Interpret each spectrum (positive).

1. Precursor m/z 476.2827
(87.0438 7%) C4H7O2+; (89.0592 43%) C4H9O2+; (93.0694 7%) C7H9+; (109.1004 7%) C8H13+; (121.0639 18%) C8H9O+; (127.0745 16%) C7H11O2+; (133.0851 28%) C6H13O3+; (135.0796 16%) C9H11O+; (161.0951 35%) C11H13O+; (205.1211 14%) C13H17O2+; (223.1312 13%) C13H19O3+; (249.1466 10%) C15H21O3+; (265.1414 8%); (267.1573 13%) C15H23O4+; (311.1843 8%); (355.2095 100%) C19H31O6+; (441.2456 10%) C23H37O8+ (H2O + NH3 lost); (459.2559 7%) C23H39O9+ (NH3 lost)
C23H42NO9+; most likely C23H38O9 as [M+NH4]+. No structure assigned. Estimated probability 0.72. Retention 6.7 min.

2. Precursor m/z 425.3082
(81.0696 4%) C6H9+; (99.0798 5%) C6H11O+; (109.1004 4%) C8H13+; (115.0746 9%) C6H11O2+; (117.0903 100%) C6H13O2+; (175.1319 27%) C9H19O3+; (233.1732 6%) C12H25O4+; (379.1707 19%)
Likely PPG (7), CC(O)COC(C)COC(C)COC(C)COC(C)COC(C)COC(C)CO or a close isomer (C21H44O8, [M+H]+). Class: Organooxygen compounds. Estimated probability 0.81. Retention 6.7 min.
Chance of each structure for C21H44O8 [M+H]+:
PPG (7), CC(O)COC(C)COC(C)COC(C)COC(C)COC(C)COC(C)CO, p=0.30
CC(O)COCC(C)OCC(C)OCC(C)OCC(C)OCC(C)OCC(C)O, p=0.05
OCCCOCCCOCCCOCCCOCCCOCCCOCCCO, p=0.04
not listed, p=0.61

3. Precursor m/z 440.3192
(95.0851 4%) C7H11+; (97.0643 18%) C6H9O+; (99.0799 5%) C6H11O+; (101.0956 5%) C6H13O+; (103.0748 5%) C5H11O2+; (115.0747 100%) C6H11O2+; (117.0903 88%) C6H13O2+; (131.0695 20%) C6H11O3+; (132.0730 8%); (173.1165 9%) C9H17O3+; (175.1320 28%) C9H19O3+; (231.1578 8%) C12H23O4+; (233.1734 8%) C12H25O4+; (440.3161 13%) C21H46NO8+ precursor
C21H46NO8+; most likely C21H42O8 as [M+NH4]+. No structure assigned. Estimated probability 0.80. Retention 6.9 min.

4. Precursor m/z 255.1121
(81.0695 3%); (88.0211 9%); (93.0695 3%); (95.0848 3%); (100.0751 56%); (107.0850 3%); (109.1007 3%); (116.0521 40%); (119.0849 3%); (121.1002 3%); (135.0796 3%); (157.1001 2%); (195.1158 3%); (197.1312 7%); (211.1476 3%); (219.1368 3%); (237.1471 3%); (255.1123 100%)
Low-mass fragments fit 119.0849 C9H11+, 109.1007 C8H13+, 107.0850 C8H11+, 100.0751 C5H10NO+, 95.0848 C7H11+. Formula: undetermined. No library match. Retention 7.0 min.

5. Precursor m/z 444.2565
(87.0436 35%) C4H7O2+; (89.0592 100%) C4H9O2+; (95.0850 21%) C7H11+; (109.1006 20%) C8H13+; (121.0641 21%) C8H9O+; (121.1004 27%) C9H13+; (133.0850 41%) C6H13O3+; (135.0797 24%) C9H11O+; (139.0744 33%) C8H11O2+; (139.1108 28%) C9H15O+; (200.0824 18%) C13H12O2+•; (215.1056 45%) C14H15O2+; (321.1690 21%); (391.2457 51%); (408.2920 20%); (409.2172 22%); (409.2643 34%); (426.3053 20%)
Tentative composition C22H38NO8+. Estimated probability 0.72. Retention 7.0 min.

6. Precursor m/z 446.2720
(89.0592 90%) C4H9O2+; (97.0642 23%) C6H9O+; (115.0746 27%) C6H11O2+; (121.0640 78%) C8H9O+; (123.1160 20%) C9H15+; (133.0851 41%) C6H13O3+; (141.0901 34%) C8H13O2+; (141.1264 28%) C9H17O+; (147.0431 35%) C9H7O2+; (165.0900 35%) C10H13O2+; (209.1159 23%) C12H17O3+; (217.1212 68%) C14H17O2+; (261.1471 28%); (271.1524 36%) C14H23O5+; (279.1576 21%); (367.2456 23%) C21H35O5+ (CH5NO3 lost); (393.2619 26%); (411.2347 100%) C22H35O7+ (H2O + NH3 lost)
C22H40NO8+; most likely C22H36O8 as [M+NH4]+. No structure assigned. Estimated probability 0.83. Retention 7.0 min.

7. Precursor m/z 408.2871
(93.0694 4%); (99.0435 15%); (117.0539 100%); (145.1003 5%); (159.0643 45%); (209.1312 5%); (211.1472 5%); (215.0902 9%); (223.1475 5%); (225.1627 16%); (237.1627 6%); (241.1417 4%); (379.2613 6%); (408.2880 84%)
Low-mass fragments fit 159.0643 C7H11O4+, 117.0539 C5H9O3+, 99.0435 C5H7O2+. Formula: undetermined. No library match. Retention 7.1 min.

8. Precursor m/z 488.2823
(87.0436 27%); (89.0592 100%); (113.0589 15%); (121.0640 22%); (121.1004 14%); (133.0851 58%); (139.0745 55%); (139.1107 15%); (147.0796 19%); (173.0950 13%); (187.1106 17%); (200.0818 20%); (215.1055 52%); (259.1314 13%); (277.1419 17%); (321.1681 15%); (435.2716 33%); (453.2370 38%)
Low-mass fragments fit 139.1107 C9H15O+, 139.0745 C8H11O2+, 133.0851 C6H13O3+, 121.1004 C9H13+, 121.0640 C8H9O+, 113.0589 C6H9O2+, 89.0592 C4H9O2+, 87.0436 C4H7O2+. Commonly read as 133.0851 (polyethylene glycol unit), 89.0592 (polyethylene glycol unit), though other structures fit. Formula candidates: C24H42NO9+ (80% of fragment height). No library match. Retention 7.1 min.

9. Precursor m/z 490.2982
(89.0592 100%) C4H9O2+; (121.0640 45%) C8H9O+; (123.1160 17%) C9H15+; (133.0640 14%) C9H9O+; (133.0851 69%) C6H13O3+; (141.0901 19%) C8H13O2+; (141.1264 23%) C9H17O+; (147.0431 21%) C9H7O2+; (147.0795 24%) C10H11O+; (165.0900 27%) C10H13O2+; (217.1212 39%) C14H17O2+; (217.1563 17%) C15H21O+; (261.1466 18%) C16H21O3+; (279.1573 14%); (315.1783 26%) C16H27O6+; (411.2740 27%); (437.2875 21%); (455.2596 45%) C24H39O8+ (H2O + NH3 lost)
C24H44NO9+; most likely C24H40O9 as [M+NH4]+. No structure assigned. Estimated probability 0.84. Retention 7.1 min.

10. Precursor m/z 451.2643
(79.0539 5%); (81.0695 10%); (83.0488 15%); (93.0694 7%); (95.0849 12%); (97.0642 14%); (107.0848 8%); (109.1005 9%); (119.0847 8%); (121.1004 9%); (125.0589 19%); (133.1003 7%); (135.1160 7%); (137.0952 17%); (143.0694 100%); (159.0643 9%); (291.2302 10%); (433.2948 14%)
Low-mass fragments fit 159.0643 C7H11O4+, 143.0694 C7H11O3+, 137.0952 C9H13O+, 135.1160 C10H15+, 133.1003 C10H13+, 125.0589 C7H9O2+, 121.1004 C9H13+, 119.0847 C9H11+, 109.1005 C8H13+, 107.0848 C8H11+, 97.0642 C6H9O+, 95.0849 C7H11+, 93.0694 C7H9+, 83.0488 C5H7O+, 81.0695 C6H9+, 79.0539 C6H7+. Formula: undetermined. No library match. Retention 7.2 min.

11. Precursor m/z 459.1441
(81.0695 6%) C6H9+; (93.0693 5%) C7H9+; (95.0849 6%) C7H11+; (107.0848 6%) C8H11+; (109.1004 7%) C8H13+; (117.0537 4%) C5H9O3+; (119.0847 5%) C9H11+; (121.0639 4%) C8H9O+; (121.1002 5%) C9H13+; (123.1160 4%) C9H15+; (145.1001 4%) C11H13+; (159.0643 27%) C7H11O4+; (277.1777 5%); (339.1028 27%) C14H20NaO8+; (387.2321 5%); (399.1236 80%) C16H24NaO10+ (C2H4O2 lost); (441.3008 4%); (459.1444 100%) C18H28NaO12+ precursor
C18H28NaO12+; most likely C18H28O12 as [M+Na]+. No structure assigned. Estimated probability 0.78. Retention 7.2 min.

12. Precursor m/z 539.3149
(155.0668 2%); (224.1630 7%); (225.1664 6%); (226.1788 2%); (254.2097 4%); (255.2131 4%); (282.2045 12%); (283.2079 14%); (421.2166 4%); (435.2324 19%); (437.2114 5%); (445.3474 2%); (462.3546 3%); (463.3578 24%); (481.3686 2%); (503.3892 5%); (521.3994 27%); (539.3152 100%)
Tentative composition C27H48NaO9+. Retention 7.2 min.

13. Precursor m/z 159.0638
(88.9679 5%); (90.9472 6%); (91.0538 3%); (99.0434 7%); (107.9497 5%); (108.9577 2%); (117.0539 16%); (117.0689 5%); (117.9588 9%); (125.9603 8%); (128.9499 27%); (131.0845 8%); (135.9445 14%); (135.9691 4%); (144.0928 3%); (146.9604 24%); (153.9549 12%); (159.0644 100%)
Tentative composition C7H11O4+. Possibly formed in the source. Retention 7.2 min.

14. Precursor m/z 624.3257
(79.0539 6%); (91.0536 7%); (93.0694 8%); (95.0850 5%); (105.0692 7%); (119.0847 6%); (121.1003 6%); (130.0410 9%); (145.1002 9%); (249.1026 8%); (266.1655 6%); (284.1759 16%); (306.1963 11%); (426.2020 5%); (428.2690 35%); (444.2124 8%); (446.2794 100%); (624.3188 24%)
Formula candidates: C32H51NO9P+ (100% of fragment height). If right, neutral C32H50NO9P, [M+H]+. If C32H51NO9P+: main product ions: 446.2794 C26H41NO3P+, 444.2124 C21H35NO7P+, 426.2020 C21H33NO6P+, 145.1002 C11H13+, 121.1003 C9H13+, 119.0847 C9H11+, 105.0692 C8H9+, 95.0850 C7H11+, 93.0694 C7H9+, 91.0536 C7H7+, 79.0539 C6H7+. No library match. Retention 7.3 min.

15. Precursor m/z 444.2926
(81.0695 6%) C6H9+; (87.0436 9%) C4H7O2+; (89.0591 20%) C4H9O2+; (93.0692 7%) C7H9+; (95.0849 9%) C7H11+; (107.0850 7%) C8H11+; (121.0640 11%) C8H9O+; (133.0850 9%) C6H13O3+; (147.0430 13%) C9H7O2+; (165.0898 12%) C10H13O2+; (231.1365 17%) C15H19O2+; (275.1621 9%); (293.1725 10%); (297.1320 11%); (381.2248 100%) C21H33O6+ (C2H9NO lost); (391.2462 8%) C23H35O5+ (2 H2O + NH3 lost); (409.2555 8%) C23H37O6+ (H2O + NH3 lost); (444.2947 42%) C23H42NO7+ precursor
Tentative composition C23H42NO7+. The call may need more than this one scan. Estimated probability 0.66. Retention 7.4 min.

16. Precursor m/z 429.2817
(87.0435 15%) C4H7O2+; (89.0591 100%) C4H9O2+; (97.1005 17%) C7H13+; (109.1004 15%) C8H13+; (121.0639 37%) C8H9O+; (133.0639 21%) C9H9O+; (133.0849 29%) C6H13O3+; (135.0794 20%) C9H11O+; (147.0793 22%) C10H11O+; (161.0950 31%) C11H13O+; (173.0950 17%) C12H13O+; (175.1106 17%) C12H15O+; (187.1104 17%) C13H15O+; (243.1725 17%); (297.0925 42%); (311.1829 35%) C17H27O5+; (325.1986 15%) C18H29O5+; (393.2625 25%)
C23H41O7+; most likely C23H40O7 as [M+H]+. No structure assigned. Estimated probability 0.72. Retention 7.4 min.

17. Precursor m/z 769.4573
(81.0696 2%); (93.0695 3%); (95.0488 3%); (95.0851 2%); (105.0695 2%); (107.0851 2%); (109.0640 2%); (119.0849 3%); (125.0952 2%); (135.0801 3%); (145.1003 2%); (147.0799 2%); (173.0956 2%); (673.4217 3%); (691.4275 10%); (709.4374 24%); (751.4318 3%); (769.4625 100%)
Precursor loses C2H4O2 to 709.4374. Low-mass fragments fit 145.1003 C11H13+, 125.0952 C8H13O+, 119.0849 C9H11+, 109.0640 C7H9O+, 107.0851 C8H11+, 105.0695 C8H9+, 95.0851 C7H11+, 95.0488 C6H7O+, 93.0695 C7H9+, 81.0696 C6H9+. Formula: undetermined. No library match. Retention 7.5 min.

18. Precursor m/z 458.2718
(81.0695 12%) C6H9+; (89.0591 76%) C4H9O2+; (109.0641 18%) C7H9O+; (121.0639 13%) C8H9O+; (133.0850 34%) C6H13O3+; (135.0794 18%) C9H11O+; (153.0900 54%) C9H13O2+; (161.0951 21%) C11H13O+; (200.0817 43%) C13H12O2+•; (201.0896 18%) C13H13O2+; (205.1208 10%) C13H17O2+; (223.1310 16%) C13H19O3+; (229.1209 53%) C15H17O2+; (273.1465 19%); (291.1571 15%); (311.1832 100%) C17H27O5+; (335.1832 25%); (423.2345 46%) C23H35O7+ (H2O + NH3 lost)
C23H40NO8+; most likely C23H36O8 as [M+NH4]+. No structure assigned. Estimated probability 0.84. Retention 7.5 min.

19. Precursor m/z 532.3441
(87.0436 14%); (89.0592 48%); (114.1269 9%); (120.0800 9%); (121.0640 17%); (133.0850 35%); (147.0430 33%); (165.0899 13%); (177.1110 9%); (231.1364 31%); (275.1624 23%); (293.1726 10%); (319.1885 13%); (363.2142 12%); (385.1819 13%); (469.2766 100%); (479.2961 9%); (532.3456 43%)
Low-mass fragments fit 165.0899 C10H13O2+, 133.0850 C6H13O3+, 121.0640 C8H9O+, 120.0800 C8H10N+, 114.1269 C7H16N+, 89.0592 C4H9O2+, 87.0436 C4H7O2+. Commonly read as 133.0850 (polyethylene glycol unit), 89.0592 (polyethylene glycol unit), though other structures fit. Formula: undetermined. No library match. Retention 7.5 min.

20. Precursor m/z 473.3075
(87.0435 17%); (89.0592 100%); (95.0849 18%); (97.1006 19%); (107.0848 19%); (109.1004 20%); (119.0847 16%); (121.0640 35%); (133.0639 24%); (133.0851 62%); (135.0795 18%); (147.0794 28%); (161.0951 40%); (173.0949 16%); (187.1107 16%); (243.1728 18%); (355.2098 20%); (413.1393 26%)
Formula candidates: C25H45O8+ (95% of fragment height). If right, neutral C25H44O8, [M+H]+. If C25H45O8+: fragments: 355.2098 C19H31O6+, 243.1728 C17H23O+, 187.1107 C13H15O+, 173.0949 C12H13O+, 161.0951 C11H13O+, 147.0794 C10H11O+, 135.0795 C9H11O+, 133.0851 C6H13O3+, 133.0639 C9H9O+, 121.0640 C8H9O+, 119.0847 C9H11+, 109.1004 C8H13+, 107.0848 C8H11+, 97.1006 C7H13+, 95.0849 C7H11+, 89.0592 C4H9O2+, 87.0435 C4H7O2+. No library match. Retention 7.5 min.

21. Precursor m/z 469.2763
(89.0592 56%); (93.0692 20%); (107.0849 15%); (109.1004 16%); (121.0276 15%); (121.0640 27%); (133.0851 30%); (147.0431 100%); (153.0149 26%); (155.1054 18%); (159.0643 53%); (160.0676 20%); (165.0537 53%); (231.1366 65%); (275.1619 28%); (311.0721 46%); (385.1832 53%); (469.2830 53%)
Formula candidates: C25H41O8+ (85% of fragment height). If C25H41O8+: assigned ions: 385.1832 C19H29O8+, 275.1619 C17H23O3+, 231.1366 C15H19O2+, 165.0537 C9H9O3+, 159.0643 C7H11O4+, 155.1054 C9H15O2+, 147.0431 C9H7O2+, 133.0851 C6H13O3+, 121.0640 C8H9O+, 121.0276 C7H5O2+, 109.1004 C8H13+, 107.0849 C8H11+, 93.0692 C7H9+, 89.0592 C4H9O2+. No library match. Retention 7.6 min.

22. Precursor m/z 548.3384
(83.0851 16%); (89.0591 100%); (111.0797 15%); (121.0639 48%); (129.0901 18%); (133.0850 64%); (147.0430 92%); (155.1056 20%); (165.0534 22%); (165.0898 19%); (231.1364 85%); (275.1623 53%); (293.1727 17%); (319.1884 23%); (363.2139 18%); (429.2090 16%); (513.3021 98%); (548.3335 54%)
Precursor loses H2O + NH3 to 513.3021. Low-mass fragments fit 155.1056 C9H15O2+, 133.0850 C6H13O3+, 129.0901 C7H13O2+, 121.0639 C8H9O+, 111.0797 C7H11O+, 89.0591 C4H9O2+, 83.0851 C6H11+. Commonly read as 133.0850 (polyethylene glycol unit), 89.0591 (polyethylene glycol unit), though other structures fit. Formula: undetermined. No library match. Retention 7.6 min.

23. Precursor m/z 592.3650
(89.0592 93%) C4H9O2+; (121.0640 38%) C8H9O+; (129.0902 14%) C7H13O2+; (133.0851 65%) C6H13O3+; (147.0432 100%) C9H7O2+; (155.1058 16%) C9H15O2+; (165.0537 26%) C9H9O3+; (165.0902 15%) C10H13O2+; (177.1111 14%) C8H17O4+; (191.0691 14%) C11H11O3+; (231.1367 76%) C15H19O2+; (275.1624 46%) C17H23O3+; (293.1732 20%) C17H25O4+; (319.1884 25%) C19H27O4+; (363.2142 22%); (473.2354 16%); (557.3286 90%) C29H49O10+ (H2O + NH3 lost); (592.3601 19%) C29H54NO11+ precursor
C29H54NO11+; most likely C29H50O11 as [M+NH4]+. No structure assigned. Estimated probability 0.82. Retention 7.7 min.

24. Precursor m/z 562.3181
(87.0436 28%) C4H7O2+; (89.0592 100%) C4H9O2+; (103.0383 64%) C4H7O3+; (121.0639 10%) C8H9O+; (131.0694 14%) C6H11O3+; (133.0850 84%) C6H13O3+; (147.0431 58%) C9H7O2+; (147.0641 7%) C6H11O4+; (165.0537 8%) C9H9O3+; (175.0953 8%) C8H15O4+; (177.1110 22%) C8H17O4+; (231.1365 43%) C15H19O2+; (275.1624 28%) C17H23O3+; (319.1884 16%); (363.2141 13%); (481.2751 16%) C26H41O8+ (CH7NO3 lost); (527.2817 33%) C27H43O10+ (H2O + NH3 lost); (562.3185 27%) C27H48NO11+ precursor
C27H48NO11+; most likely C27H44O11 as [M+NH4]+. No structure assigned. Estimated probability 0.86. Retention 7.8 min.

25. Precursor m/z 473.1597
(81.0695 14%) C6H9+; (89.0591 24%) C4H9O2+; (93.0693 11%) C7H9+; (95.0849 14%) C7H11+; (97.1006 10%) C7H13+; (107.0848 14%) C8H11+; (109.1004 14%) C8H13+; (119.0848 10%) C9H11+; (121.0640 15%) C8H9O+; (121.1003 12%) C9H13+; (123.1160 22%) C9H15+; (133.0849 14%) C6H13O3+; (145.1003 9%) C11H13+; (159.0651 25%) C7H11O4+; (353.1185 27%) C15H22NaO8+; (413.1392 77%) C17H26NaO10+ (C2H4O2 lost); (455.3185 9%); (473.1593 100%) C19H30NaO12+ precursor
C19H30NaO12+; most likely C19H30O12 as [M+Na]+. No structure assigned. Class: Carboxylic acids and derivatives. This scan alone may not settle the call. Estimated probability 0.88. Retention 7.8 min.
Chance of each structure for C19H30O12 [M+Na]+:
CC(=O)OCC(COC(C)=O)OCC(COC(COC(C)=O)COC(C)=O)OC(C)=O, p=0.18
CC(=O)OCC(COCC(COC(C)=O)OC(COC(C)=O)COC(C)=O)OC(C)=O, p=0.09
CC(=O)OCC(COCC(COCC(COC(C)=O)OC(C)=O)OC(C)=O)OC(C)=O (in silico), p=0.03
not listed, p=0.70

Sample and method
Source given for the study: environmental samples
MS platform: Q Exactive
Preparation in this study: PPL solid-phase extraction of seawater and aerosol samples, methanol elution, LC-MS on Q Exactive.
Time: bloom 3
Extract: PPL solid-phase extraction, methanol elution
Dataset: IIN - MART2018 Sea Spray Aerosol
Keywords: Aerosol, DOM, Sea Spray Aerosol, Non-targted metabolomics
